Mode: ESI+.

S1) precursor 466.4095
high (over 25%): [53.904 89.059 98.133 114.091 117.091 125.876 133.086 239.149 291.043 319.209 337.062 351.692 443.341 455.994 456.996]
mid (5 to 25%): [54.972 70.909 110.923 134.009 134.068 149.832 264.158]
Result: Best ion formula, uncertain: C25H56NO6+. Retention time: 624 s.

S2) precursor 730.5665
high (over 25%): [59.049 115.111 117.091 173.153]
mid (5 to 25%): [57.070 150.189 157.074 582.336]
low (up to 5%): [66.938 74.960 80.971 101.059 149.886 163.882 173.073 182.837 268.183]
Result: Ion C37H80NO12+, likely [M+NH4]+ of C37H76O12; structure open. Retention time: 629 s.
Peak assignments: 57.070 C4H9+; 59.049 C3H7O+; 101.059 C5H9O2+; 115.111 C7H15O+; 117.091 C6H13O2+; 173.153 C10H21O2+
Ranked candidates for C37H76O12 [M+NH4]+: CCCCOCC(C)OCC(C)OCC(C)OCC(C)OCC(C)OCC(C)OCC(C)OCC(C)OCC(C)OCC(C)OCC(C)O: 35%; CCCCOC(C)COC(C)COC(C)COC(C)COC(C)COC(C)COC(C)COC(C)COC(C)COC(C)COC(C)CO: 20%; CCCCOCCCOCCCOCCCOCCCOCCCOCCCOCCCOCCCOCCCOCCCOCCCO: 3%; none of these: 42%

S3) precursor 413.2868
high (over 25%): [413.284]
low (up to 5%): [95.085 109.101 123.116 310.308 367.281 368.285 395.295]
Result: [M+Na]+ of C21H42O6; a weak lead is methyl 2-[2-[2-(2-dodecoxyethoxy)ethoxy]ethoxy]acetate, CCCCCCCCCCCCOCCOCCOCCOCC(=O)OC or something close to it. This ion alone may not settle the call. Retention time: 632 s.
Peak assignments: 95.085 C7H11+; 109.101 C8H13+; 123.116 C9H15+; 367.281 C20H40NaO4+ (loss of CH2O2); 413.284 C21H42NaO6+ (precursor)

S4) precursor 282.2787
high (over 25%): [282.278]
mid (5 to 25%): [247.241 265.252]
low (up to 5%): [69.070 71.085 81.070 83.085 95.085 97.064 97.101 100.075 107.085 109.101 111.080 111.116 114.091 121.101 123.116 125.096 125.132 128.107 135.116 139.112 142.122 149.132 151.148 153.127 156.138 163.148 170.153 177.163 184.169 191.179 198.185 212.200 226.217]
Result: Tentatively the lipid FA 18:1 amide (C18H35NO, [M+H]+). Retention time: 634 s.
Peak assignments: 69.070 C5H9+; 71.085 C5H11+; 81.070 C6H9+; 83.085 C6H11+ (loss of C12H25NO); 95.085 C7H11+ (loss of C11H25NO); 97.064 C6H9O+ (loss of C12H27N); 97.101 C7H13+ (loss of C11H23NO); 100.075 C5H10NO+ (loss of C13H26); 107.085 C8H11+ (loss of C10H25NO); 109.101 C8H13+ (loss of C10H23NO); 111.080 C7H11O+ (loss of C11H25N); 111.116 C8H15+ (loss of C10H21NO); 114.091 C6H12NO+ (loss of C12H24); 121.101 C9H13+ (loss of C9H23NO); 123.116 C9H15+ (loss of C9H21NO); 125.096 C8H13O+ (loss of C10H23N); 125.132 C9H17+ (loss of C9H19NO); 128.107 C7H14NO+ (loss of C11H22); 135.116 C10H15+ (loss of C8H21NO); 139.112 C9H15O+ (loss of C9H21N); 142.122 C8H16NO+ (loss of C10H20); 149.132 C11H17+ (loss of C7H19NO); 151.148 C11H19+ (loss of C7H17NO); 153.127 C10H17O+ (loss of C8H19N); 156.138 C9H18NO+ (loss of C9H18); 170.153 C10H20NO+ (loss of C8H16); 184.169 C11H22NO+ (loss of C7H14); 198.185 C12H24NO+ (loss of C6H12); 212.200 C13H26NO+ (loss of C5H10); 226.217 C14H28NO+ (loss of C4H8); 247.241 C18H31+ (loss of H2O + NH3); 265.252 C18H33O+ (loss of NH3); 282.278 C18H36NO+ (precursor)

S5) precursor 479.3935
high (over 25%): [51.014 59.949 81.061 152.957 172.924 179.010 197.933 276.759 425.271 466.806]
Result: Best ion formula, uncertain: C26H55O7+. A better scan would help confirm this. Retention time: 636 s.

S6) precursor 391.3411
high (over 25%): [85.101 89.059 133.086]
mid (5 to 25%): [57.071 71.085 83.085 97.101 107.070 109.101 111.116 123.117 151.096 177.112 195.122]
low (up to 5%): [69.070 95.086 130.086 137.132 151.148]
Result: [M+H]+ of C22H46O5; a weak lead is 2-[2-[2-(2-tetradecoxyethoxy)ethoxy]ethoxy]ethanol, CCCCCCCCCCCCCCOCCOCCOCCOCCO or something close to it. Class: Organooxygen compounds. Retention time: 642 s.
Peak assignments: 57.071 C4H9+; 69.070 C5H9+; 71.085 C5H11+; 83.085 C6H11+; 85.101 C6H13+; 95.086 C7H11+; 97.101 C7H13+; 107.070 C4H11O3+; 109.101 C8H13+; 111.116 C8H15+; 123.117 C9H15+; 137.132 C10H17+; 151.096 C6H15O4+; 151.148 C11H19+; 195.122 C8H19O5+ (loss of C14H28)
Ranked candidates for C22H46O5 [M+H]+: 2-[2-[2-(2-tetradecoxyethoxy)ethoxy]ethoxy]ethanol, CCCCCCCCCCCCCCOCCOCCOCCOCCO: 62%; none of these: 38%

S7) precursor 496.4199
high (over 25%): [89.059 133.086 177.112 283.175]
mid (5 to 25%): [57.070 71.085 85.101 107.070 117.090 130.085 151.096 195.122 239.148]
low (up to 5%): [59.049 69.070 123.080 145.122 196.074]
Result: Ion C26H58NO7+, likely [M+NH4]+ of C26H54O7; structure open. Retention time: 643 s.
Peak assignments: 57.070 C4H9+; 59.049 C3H7O+; 69.070 C5H9+; 71.085 C5H11+; 85.101 C6H13+; 107.070 C4H11O3+; 117.090 C6H13O2+; 123.080 C8H11O+; 145.122 C8H17O2+; 151.096 C6H15O4+; 195.122 C8H19O5+; 239.148 C10H23O6+; 283.175 C12H27O7+
Ranked candidates for C26H54O7 [M+NH4]+: 3,6,9,12,15,18-Hexaoxadotriacontan-1-ol, CCCCCCCCCCCCCCOCCOCCOCCOCCOCCOCCO: 30%; CCCCCCCCCCCCC(C)OCCOCCOCCOCCOCCOCCO (in silico): 7%; none of these: 63%

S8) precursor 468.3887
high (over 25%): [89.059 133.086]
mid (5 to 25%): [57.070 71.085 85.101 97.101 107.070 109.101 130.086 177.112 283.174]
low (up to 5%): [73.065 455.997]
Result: [M+NH4]+ of C24H50O7; a weak lead is Hexaethylene glycol monododecyl ether, CCCCCCCCCCCCOCCOCCOCCOCCOCCOCCO or something close to it. Class: Organooxygen compounds. Retention time: 650 s.
Peak assignments: 57.070 C4H9+; 71.085 C5H11+; 73.065 C4H9O+; 85.101 C6H13+; 97.101 C7H13+; 107.070 C4H11O3+; 109.101 C8H13+; 283.174 C12H27O7+ (loss of C12H27N)
Ranked candidates for C24H50O7 [M+NH4]+: Hexaethylene glycol monododecyl ether, CCCCCCCCCCCCOCCOCCOCCOCCOCCOCCO: 55%; none of these: 45%

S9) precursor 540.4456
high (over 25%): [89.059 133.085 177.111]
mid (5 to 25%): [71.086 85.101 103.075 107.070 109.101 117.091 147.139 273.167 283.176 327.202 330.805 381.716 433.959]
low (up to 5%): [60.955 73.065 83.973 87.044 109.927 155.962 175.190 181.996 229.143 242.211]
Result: [M+NH4]+ of C28H58O8; a weak lead is CCCCCCCCCCCCCCOCCOCCOCCOCCOCCOCCOCCO or something close to it. Class: Organooxygen compounds. Retention time: 653 s.
Peak assignments: 71.086 C5H11+; 73.065 C4H9O+; 85.101 C6H13+; 87.044 C4H7O2+; 103.075 C5H11O2+; 107.070 C4H11O3+; 109.101 C8H13+; 117.091 C6H13O2+; 229.143 C12H21O4+; 242.211 C14H28NO2+
Ranked candidates for C28H58O8 [M+NH4]+: CCCCCCCCCCCCCCOCCOCCOCCOCCOCCOCCOCCO: 57%; none of these: 43%

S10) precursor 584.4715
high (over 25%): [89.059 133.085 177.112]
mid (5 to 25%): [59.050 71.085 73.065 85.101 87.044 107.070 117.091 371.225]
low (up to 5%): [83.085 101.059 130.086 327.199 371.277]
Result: [M+NH4]+ of C30H62O9; a weak lead is CCCCCCCCCCCCCCOCCOCCOCCOCCOCCOCCOCCOCCO or something close to it. Class: Organooxygen compounds. Retention time: 655 s.
Peak assignments: 59.050 C3H7O+; 71.085 C5H11+; 73.065 C4H9O+; 83.085 C6H11+; 85.101 C6H13+; 87.044 C4H7O2+; 89.059 C4H9O2+; 101.059 C5H9O2+; 107.070 C4H11O3+; 117.091 C6H13O2+; 133.085 C6H13O3+; 177.112 C8H17O4+; 371.225 C16H35O9+
Ranked candidates for C30H62O9 [M+NH4]+: CCCCCCCCCCCCCCOCCOCCOCCOCCOCCOCCOCCOCCO: 56%; none of these: 44%

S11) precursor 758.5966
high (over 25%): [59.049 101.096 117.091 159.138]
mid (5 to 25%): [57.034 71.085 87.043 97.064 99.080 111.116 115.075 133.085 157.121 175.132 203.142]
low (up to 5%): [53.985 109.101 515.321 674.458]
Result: Best ion formula, uncertain: C39H84NO12+. A better scan would help confirm this. Retention time: 670 s.
Peak assignments: 57.034 C3H5O+; 59.049 C3H7O+; 71.085 C5H11+; 87.043 C4H7O2+; 97.064 C6H9O+; 99.080 C6H11O+; 101.096 C6H13O+; 109.101 C8H13+; 111.116 C8H15+; 115.075 C6H11O2+; 117.091 C6H13O2+; 133.085 C6H13O3+; 157.121 C9H17O2+; 159.138 C9H19O2+; 175.132 C9H19O3+; 203.142 C14H19O+

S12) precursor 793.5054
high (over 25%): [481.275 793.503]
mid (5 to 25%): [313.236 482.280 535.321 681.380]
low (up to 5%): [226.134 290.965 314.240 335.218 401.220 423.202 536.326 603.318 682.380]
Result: Best ion formula, uncertain: C42H74NaO12+. Retention time: 685 s.
Peak assignments: 313.236 C18H33O4+; 335.218 C18H32NaO4+; 481.275 C24H42NaO8+; 681.380 C34H58NaO12+ (loss of C8H16); 793.503 C42H74NaO12+ (precursor)
Ranked candidates for C42H74O12 [M+Na]+: CCCCC(CC)COC(=O)CCCCC(=O)OCC(C)COC(=O)CCCCC(=O)OCC(C)COC(=O)CCCCC(=O)OCC(CC)CCCC (in silico): 11%; none of these: 89%

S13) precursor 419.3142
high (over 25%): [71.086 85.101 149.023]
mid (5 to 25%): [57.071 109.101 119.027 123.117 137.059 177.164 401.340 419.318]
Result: By mass alone: 137.059 C8H9O2+, 123.117 C9H15+, 109.101 C8H13+, 85.101 C6H13+. Retention time: 689 s.

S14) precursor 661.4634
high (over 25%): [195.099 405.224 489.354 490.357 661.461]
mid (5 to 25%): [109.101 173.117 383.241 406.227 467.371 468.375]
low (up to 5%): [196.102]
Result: Best ion formula, uncertain: C37H66NaO8+. Retention time: 701 s.
Peak assignments: 109.101 C8H13+; 173.117 C9H17O3+; 195.099 C9H16NaO3+; 383.241 C21H35O6+; 405.224 C21H34NaO6+; 467.371 C28H51O5+ (loss of C9H15NaO3); 489.354 C28H50NaO5+ (loss of C9H16O3); 661.461 C37H66NaO8+ (precursor)

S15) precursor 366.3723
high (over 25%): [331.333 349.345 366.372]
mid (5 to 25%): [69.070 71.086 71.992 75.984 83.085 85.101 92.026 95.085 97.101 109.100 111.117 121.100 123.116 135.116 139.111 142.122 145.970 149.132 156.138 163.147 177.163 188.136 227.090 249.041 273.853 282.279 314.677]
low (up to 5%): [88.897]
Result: Tentatively the lipid FA 24:1 amide (C24H47NO, [M+H]+). Retention time: 732 s.
Peak assignments: 69.070 C5H9+; 71.086 C5H11+; 83.085 C6H11+; 85.101 C6H13+; 95.085 C7H11+; 97.101 C7H13+; 109.100 C8H13+; 111.117 C8H15+; 121.100 C9H13+; 123.116 C9H15+; 135.116 C10H15+; 139.111 C9H15O+; 142.122 C8H16NO+; 149.132 C11H17+; 156.138 C9H18NO+; 163.147 C12H19+; 177.163 C13H21+ (loss of C11H27NO); 282.279 C18H36NO+ (loss of C6H12); 349.345 C24H45O+ (loss of NH3); 366.372 C24H48NO+ (precursor)

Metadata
Source given for the study: environmental samples
MS platform: LTQ Orbitrap Elite
Material: sea spray aerosol on filter
Study: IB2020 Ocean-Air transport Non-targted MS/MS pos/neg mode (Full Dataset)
